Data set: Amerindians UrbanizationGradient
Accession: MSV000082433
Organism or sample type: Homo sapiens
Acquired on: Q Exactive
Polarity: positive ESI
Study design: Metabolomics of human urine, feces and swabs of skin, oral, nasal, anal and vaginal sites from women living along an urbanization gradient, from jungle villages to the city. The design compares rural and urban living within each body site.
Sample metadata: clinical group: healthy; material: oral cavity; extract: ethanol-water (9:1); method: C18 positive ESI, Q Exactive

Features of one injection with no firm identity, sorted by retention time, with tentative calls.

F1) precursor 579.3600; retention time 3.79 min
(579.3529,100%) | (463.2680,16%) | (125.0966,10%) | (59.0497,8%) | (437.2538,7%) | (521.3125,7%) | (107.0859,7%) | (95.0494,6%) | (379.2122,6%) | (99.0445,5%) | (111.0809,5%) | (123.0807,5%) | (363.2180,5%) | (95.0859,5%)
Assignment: By mass alone: 111.0809 C7H11O+, 107.0859 C8H11+, 99.0445 C5H7O2+, 95.0859 C7H11+, 95.0494 C6H7O+, 59.0497 C3H7O+.

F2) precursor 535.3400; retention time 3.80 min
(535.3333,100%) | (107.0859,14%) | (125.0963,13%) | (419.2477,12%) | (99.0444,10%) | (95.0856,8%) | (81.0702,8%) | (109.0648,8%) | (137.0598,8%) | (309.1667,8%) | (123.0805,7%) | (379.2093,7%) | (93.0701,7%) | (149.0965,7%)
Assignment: By mass alone: 149.0965 C10H13O+, 107.0859 C8H11+, 99.0444 C5H7O2+, 95.0856 C7H11+, 93.0701 C7H9+, 81.0702 C6H9+. Ranked ion formulas (unconfirmed): C26H51N2O7S+ (95% of fragment height).

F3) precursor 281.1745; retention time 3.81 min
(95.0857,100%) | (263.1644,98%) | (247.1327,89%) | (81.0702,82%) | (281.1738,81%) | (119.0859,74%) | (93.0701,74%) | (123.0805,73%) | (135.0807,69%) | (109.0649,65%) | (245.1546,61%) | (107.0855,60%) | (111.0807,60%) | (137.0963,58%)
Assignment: Tentative composition C16H25O4+. This scan alone may not settle the call.
Assigned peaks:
281.1738 precursor
263.1644 C16H23O3+
247.1327 C15H19O3+
245.1546 C16H21O2+
137.0963 C9H13O+
119.0859 C9H11+
111.0807 C7H11O+
109.0649 C7H9O+
107.0855 C8H11+
95.0857 C7H11+
93.0701 C7H9+
81.0702 C6H9+

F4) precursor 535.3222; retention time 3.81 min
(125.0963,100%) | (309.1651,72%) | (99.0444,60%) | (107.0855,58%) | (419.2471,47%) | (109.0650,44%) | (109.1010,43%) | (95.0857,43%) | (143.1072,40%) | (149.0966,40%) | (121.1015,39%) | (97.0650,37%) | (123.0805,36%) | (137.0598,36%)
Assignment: Ranked ion formulas (unconfirmed): C25H47N2O10+ (95% of fragment height); C27H52O6PS+ (100% of fragment height); C29H47N2O5S+ (100% of fragment height). Under C25H47N2O10+: peaks explained: 309.1651 C12H25N2O7+, 149.0966 C10H13O+, 143.1072 C8H15O2+, 137.0598 C8H9O2+, 109.1010 C8H13+, 109.0650 C7H9O+, 107.0855 C8H11+, 99.0444 C5H7O2+, 97.0650 C6H9O+, 95.0857 C7H11+.

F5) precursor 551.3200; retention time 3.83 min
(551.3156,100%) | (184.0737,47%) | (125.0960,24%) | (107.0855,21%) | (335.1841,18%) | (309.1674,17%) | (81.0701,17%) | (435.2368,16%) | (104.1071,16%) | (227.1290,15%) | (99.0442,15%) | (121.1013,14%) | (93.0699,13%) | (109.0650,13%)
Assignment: By mass alone: 109.0650 C7H9O+, 107.0855 C8H11+, 104.1071 C5H14NO+, 93.0699 C7H9+, 81.0701 C6H9+. Possible markers: 104.1071 (choline).

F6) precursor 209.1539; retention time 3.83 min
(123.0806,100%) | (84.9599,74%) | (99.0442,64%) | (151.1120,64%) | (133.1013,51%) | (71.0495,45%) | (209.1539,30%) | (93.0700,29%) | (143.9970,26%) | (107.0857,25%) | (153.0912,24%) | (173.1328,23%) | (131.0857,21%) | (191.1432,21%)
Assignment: C13H21O2+; most likely C13H20O2 as [M+H]+. No structure assigned.
Possible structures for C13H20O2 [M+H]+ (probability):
CC(=O)C=CC12OC1(C)CCCC2(C)C: 0.11
3,5,5-trimethyl-4-(3-oxobutyl)cyclohex-2-en-1-one, CC(=O)CCC1C(C)=CC(=O)CC1(C)C: 0.09
none of these: 0.80
Assigned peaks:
209.1539 precursor
191.1432 C13H19O+
173.1328 C13H17+
153.0912 C9H13O2+
151.1120 C10H15O+
131.0857 C10H11+
107.0857 C8H11+
99.0442 C5H7O2+
93.0700 C7H9+
71.0495 C4H7O+

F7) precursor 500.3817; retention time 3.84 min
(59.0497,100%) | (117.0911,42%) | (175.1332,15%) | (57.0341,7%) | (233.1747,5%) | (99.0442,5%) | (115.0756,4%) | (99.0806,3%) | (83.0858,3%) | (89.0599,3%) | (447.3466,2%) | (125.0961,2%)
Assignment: Likely PPG (8), CC(O)COC(C)COC(C)COC(C)COC(C)COC(C)COC(C)COC(C)CO (C24H50O9, [M+NH4]+). Likely class: Organooxygen compounds.
Possible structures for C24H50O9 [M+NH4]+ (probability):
PPG (8), CC(O)COC(C)COC(C)COC(C)COC(C)COC(C)COC(C)COC(C)CO: 0.71
CC(O)COC(C)COC(C)COC(C)COCC(C)OCC(C)OCC(C)OCC(C)O: 0.06
none of these: 0.23
Assigned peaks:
233.1747 C12H25O4+
175.1332 C9H19O3+
117.0911 C6H13O2+
115.0756 C6H11O2+
99.0442 C5H7O2+
59.0497 C3H7O+
57.0341 C3H5O+

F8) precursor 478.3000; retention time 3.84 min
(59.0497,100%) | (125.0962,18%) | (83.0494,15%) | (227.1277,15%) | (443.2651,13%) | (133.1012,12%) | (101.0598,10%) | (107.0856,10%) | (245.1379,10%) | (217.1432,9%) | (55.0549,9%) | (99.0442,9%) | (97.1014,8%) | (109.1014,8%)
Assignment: C23H44NO9+; most likely C23H40O9 as [M+NH4]+. No structure assigned.
Assigned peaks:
443.2651 C23H39O8+
245.1379 C12H21O5+
227.1277 C12H19O4+
217.1432 C11H21O4+
109.1014 C8H13+
107.0856 C8H11+
101.0598 C5H9O2+
99.0442 C5H7O2+
97.1014 C7H13+
83.0494 C5H7O+
59.0497 C3H7O+
55.0549 C4H7+

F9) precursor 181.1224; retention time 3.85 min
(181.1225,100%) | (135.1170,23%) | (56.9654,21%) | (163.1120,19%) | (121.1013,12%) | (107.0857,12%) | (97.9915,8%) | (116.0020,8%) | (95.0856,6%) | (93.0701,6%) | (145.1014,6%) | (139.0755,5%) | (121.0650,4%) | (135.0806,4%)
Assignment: [M+H]+ of C11H16O2; best candidate, uncertain: Dihydroactinidiolide, CC1(C)CCCC2(C)OC(=O)C=C12.
Possible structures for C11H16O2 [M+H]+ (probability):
Dihydroactinidiolide, CC1(C)CCCC2(C)OC(=O)C=C12: 0.53
6,6,8-trimethyl-2-oxabicyclo[3.3.1]non-7-en-3-one, CC1=CC(C)(C)C2CC(=O)OC1C2: 0.03
5-(but-3-en-1-yl)-3-propylfuran-2(5H)-one, C=CCCC1C=C(CCC)C(=O)O1: 0.03
none of these: 0.41
Assigned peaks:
181.1225 precursor
163.1120 C11H15O+
145.1014 C11H13+
139.0755 C8H11O2+
135.1170 C10H15+
121.0650 C8H9O+
107.0857 C8H11+
95.0856 C7H11+
93.0701 C7H9+

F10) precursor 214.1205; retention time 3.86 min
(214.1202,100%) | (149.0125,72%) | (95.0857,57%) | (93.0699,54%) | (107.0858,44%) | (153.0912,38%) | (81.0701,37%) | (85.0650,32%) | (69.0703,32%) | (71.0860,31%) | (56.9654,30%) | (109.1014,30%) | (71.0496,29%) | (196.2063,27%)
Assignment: By mass alone: 109.1014 C8H13+, 107.0858 C8H11+, 95.0857 C7H11+, 93.0699 C7H9+, 81.0701 C6H9+, 71.0860 C5H11+, 71.0496 C4H7O+, 69.0703 C5H9+.

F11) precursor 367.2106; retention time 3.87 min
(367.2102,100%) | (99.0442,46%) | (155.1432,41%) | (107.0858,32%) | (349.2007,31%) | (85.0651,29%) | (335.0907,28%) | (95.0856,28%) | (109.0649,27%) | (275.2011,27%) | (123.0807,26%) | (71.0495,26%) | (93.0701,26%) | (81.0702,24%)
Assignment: Tentative composition C20H31O6+. This scan alone may not settle the call.
Assigned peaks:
367.2102 precursor
349.2007 C20H29O5+
275.2011 C18H27O2+
155.1432 C10H19O+
109.0649 C7H9O+
107.0858 C8H11+
99.0442 C5H7O2+
95.0856 C7H11+
93.0701 C7H9+
85.0651 C5H9O+
81.0702 C6H9+
71.0495 C4H7O+

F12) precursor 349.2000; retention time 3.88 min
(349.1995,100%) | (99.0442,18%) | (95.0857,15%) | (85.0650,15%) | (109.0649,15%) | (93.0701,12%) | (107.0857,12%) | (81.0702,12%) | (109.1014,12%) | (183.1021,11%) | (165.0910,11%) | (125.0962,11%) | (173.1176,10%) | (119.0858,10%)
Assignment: Composition C20H29O5+; not identified further. This scan alone may not settle the call.
Assigned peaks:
349.1995 precursor
183.1021 C10H15O3+
173.1176 C9H17O3+
165.0910 C10H13O2+
119.0858 C9H11+
109.1014 C8H13+
109.0649 C7H9O+
107.0857 C8H11+
99.0442 C5H7O2+
95.0857 C7H11+
93.0701 C7H9+
85.0650 C5H9O+
81.0702 C6H9+

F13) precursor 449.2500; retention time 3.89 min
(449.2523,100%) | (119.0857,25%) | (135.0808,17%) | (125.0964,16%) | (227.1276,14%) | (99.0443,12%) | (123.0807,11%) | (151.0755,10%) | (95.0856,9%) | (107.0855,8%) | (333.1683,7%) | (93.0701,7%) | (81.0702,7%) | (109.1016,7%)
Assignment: By mass alone: 119.0857 C9H11+, 109.1016 C8H13+, 107.0855 C8H11+, 99.0443 C5H7O2+, 95.0856 C7H11+, 93.0701 C7H9+, 81.0702 C6H9+. Ranked ion formulas (unconfirmed): C20H37N2O9+ (96% of fragment height).

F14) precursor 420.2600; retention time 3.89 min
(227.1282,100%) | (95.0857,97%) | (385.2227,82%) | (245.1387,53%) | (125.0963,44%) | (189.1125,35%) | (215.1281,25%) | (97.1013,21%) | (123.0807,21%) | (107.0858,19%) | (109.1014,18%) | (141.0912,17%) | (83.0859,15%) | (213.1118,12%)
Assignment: Tentative composition C20H38NO8+.
Assigned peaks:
385.2227 C20H33O7+
245.1387 C12H21O5+
227.1282 C12H19O4+
215.1281 C11H19O4+
213.1118 C11H17O4+
189.1125 C9H17O4+
141.0912 C8H13O2+
109.1014 C8H13+
107.0858 C8H11+
97.1013 C7H13+
95.0857 C7H11+
83.0859 C6H11+

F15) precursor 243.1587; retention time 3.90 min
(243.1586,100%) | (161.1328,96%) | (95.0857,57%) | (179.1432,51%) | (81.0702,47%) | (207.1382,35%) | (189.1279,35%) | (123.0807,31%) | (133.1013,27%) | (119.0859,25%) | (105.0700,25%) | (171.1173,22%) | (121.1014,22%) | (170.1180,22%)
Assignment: C13H23O4+; most likely C13H22O4 as [M+H]+. No structure assigned. Likely class: Fatty Acyls.
Assigned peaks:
243.1586 precursor
207.1382 C13H19O2+
189.1279 C13H17O+
179.1432 C12H19O+
171.1173 C13H15+
161.1328 C12H17+
119.0859 C9H11+
105.0700 C8H9+
95.0857 C7H11+
81.0702 C6H9+
